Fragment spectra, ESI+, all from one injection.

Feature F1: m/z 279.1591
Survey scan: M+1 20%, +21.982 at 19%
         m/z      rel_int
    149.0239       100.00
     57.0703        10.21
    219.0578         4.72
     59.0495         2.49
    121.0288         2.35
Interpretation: [M+H]+ of C16H22O4; probably Dibutyl phthalate, CCCCOC(=O)c1ccccc1C(=O)OCCCC or a near isomer. Elutes at 260 s. CE 35.
Peak assignments: 149.0239 C8H5O3+; 57.0703 C4H9+
Ranked candidates for C16H22O4 [M+H]+: Dibutyl phthalate, CCCCOC(=O)c1ccccc1C(=O)OCCCC, p=0.82; Diisobutyl phthalate, CC(C)COC(=O)c1ccccc1C(=O)OCC(C)C, p=0.06; not listed, p=0.12

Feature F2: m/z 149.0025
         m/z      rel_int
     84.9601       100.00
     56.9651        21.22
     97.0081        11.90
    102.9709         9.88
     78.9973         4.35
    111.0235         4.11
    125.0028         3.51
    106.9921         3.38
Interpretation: Likely calcium adduct ion: CaC5H5N2O+. Elutes at 261 s. CE 35.

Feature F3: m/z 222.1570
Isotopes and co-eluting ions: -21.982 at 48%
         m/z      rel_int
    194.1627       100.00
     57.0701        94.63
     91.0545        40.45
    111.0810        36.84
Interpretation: Ion formula C14H21O2+; adduct and structure open. What was isolated is the M+1 isotope of that ion. Elutes at 261 s. CE 35.

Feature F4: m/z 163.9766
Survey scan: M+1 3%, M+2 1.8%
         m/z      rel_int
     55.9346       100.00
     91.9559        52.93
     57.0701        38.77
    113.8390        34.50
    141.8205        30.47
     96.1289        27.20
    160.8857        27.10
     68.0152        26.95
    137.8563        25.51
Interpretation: Reads as inorganic or metal-containing ion. Elutes at 262 s. CE 35.

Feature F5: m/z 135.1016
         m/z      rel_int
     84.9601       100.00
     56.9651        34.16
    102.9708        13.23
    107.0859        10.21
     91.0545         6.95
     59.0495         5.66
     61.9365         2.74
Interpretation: Ion formula probably C6H15O3+. Much of the strong signal is not assigned to this ion. The spectrum may be mixed. Elutes at 263 s. CE 35.

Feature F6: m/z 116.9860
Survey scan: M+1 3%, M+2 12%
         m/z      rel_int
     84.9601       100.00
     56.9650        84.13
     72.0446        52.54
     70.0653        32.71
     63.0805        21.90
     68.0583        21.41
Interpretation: Reads as inorganic or metal-containing ion. This scan alone may not settle the call. Elutes at 264 s. CE 35.

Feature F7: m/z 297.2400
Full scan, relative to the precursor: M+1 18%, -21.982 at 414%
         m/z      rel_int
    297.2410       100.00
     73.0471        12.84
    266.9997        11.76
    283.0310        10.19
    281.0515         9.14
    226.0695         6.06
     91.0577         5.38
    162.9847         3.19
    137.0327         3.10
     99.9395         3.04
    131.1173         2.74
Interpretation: Ion formula C16H34NaO3+; adduct and structure open. Another ion of the same compound would help confirm this. Elutes at 264 s. CE 35.

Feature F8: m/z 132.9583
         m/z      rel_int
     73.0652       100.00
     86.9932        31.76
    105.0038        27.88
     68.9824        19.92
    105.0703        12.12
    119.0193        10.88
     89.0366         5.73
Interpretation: No confident match or formula. The spectrum may be mixed. Elutes at 264 s. CE 35.

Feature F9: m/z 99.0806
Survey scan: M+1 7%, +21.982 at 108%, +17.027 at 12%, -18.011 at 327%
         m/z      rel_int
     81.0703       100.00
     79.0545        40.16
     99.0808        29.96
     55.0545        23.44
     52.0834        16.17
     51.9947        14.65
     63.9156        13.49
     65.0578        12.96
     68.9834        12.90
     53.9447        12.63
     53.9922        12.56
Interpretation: Ion formula C6H11O+; adduct and structure open. Elutes at 265 s. CE 35.

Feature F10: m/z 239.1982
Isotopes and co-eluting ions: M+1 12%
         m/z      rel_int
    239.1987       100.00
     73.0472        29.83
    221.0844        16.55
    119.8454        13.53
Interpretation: Reads as siloxane background ion. This scan alone may not settle the call. Elutes at 265 s. CE 35.

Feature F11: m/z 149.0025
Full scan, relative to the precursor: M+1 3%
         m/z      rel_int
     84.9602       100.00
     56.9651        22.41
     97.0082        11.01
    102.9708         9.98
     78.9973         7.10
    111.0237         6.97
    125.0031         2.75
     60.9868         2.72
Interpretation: Likely calcium adduct ion: CaC5H5N2O+. Elutes at 266 s. CE 35.

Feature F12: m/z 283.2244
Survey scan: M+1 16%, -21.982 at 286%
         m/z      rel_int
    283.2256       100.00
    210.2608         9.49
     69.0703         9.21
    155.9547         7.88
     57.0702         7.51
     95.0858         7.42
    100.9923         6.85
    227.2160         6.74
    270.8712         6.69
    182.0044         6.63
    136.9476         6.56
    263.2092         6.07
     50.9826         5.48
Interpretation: Ion formula C15H32NaO3+; adduct and structure open. Another ion of the same compound would help confirm this. Elutes at 266 s. CE 35.

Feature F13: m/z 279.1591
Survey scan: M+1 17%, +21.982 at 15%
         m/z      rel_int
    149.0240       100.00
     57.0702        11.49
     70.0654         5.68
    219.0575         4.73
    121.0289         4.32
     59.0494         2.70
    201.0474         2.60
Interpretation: [M+H]+ of C16H22O4; probably Dibutyl phthalate, CCCCOC(=O)c1ccccc1C(=O)OCCCC or a near isomer. Likely class: Benzene and substituted derivatives. Elutes at 266 s. CE 35.
Peak assignments: 149.0240 C8H5O3+; 121.0289 C7H5O2+; 57.0702 C4H9+
Ranked candidates for C16H22O4 [M+H]+: Dibutyl phthalate, CCCCOC(=O)c1ccccc1C(=O)OCCCC, p=0.82; Diisobutyl phthalate, CC(C)COC(=O)c1ccccc1C(=O)OCC(C)C, p=0.06; not listed, p=0.12

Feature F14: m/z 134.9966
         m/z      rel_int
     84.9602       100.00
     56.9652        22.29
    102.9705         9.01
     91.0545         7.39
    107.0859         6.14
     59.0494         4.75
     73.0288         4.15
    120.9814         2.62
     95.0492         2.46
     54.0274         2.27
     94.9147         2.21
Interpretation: Likely calcium adduct ion: CaC2H7O4+. The spectrum may be mixed. Elutes at 266 s. CE 35.

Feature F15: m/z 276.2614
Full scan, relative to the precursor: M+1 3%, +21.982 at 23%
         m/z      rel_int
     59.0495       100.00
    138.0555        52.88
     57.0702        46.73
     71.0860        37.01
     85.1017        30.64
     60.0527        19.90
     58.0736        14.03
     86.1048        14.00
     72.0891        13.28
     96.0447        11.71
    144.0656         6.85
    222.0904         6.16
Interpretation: Likely formula C16H34O3 ([M+H]+, ion C16H35O3+). What was isolated is the M+1 isotope of that ion. Elutes at 268 s. CE 35.

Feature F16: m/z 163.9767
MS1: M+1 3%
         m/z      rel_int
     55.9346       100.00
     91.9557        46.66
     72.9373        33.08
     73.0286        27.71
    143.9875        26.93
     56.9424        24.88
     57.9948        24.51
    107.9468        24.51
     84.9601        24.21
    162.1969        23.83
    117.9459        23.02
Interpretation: Reads as inorganic or metal-containing ion. Elutes at 268 s. CE 35.

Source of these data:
Source: Vibrio cholerae
Mass spectrometer: Thermo Fusion Orbitrap
Sample metadata: strain: N16961 background; material: bacterial cells; method: rp pos; factor: mutanat; sample source: Bacterial origin
Dataset: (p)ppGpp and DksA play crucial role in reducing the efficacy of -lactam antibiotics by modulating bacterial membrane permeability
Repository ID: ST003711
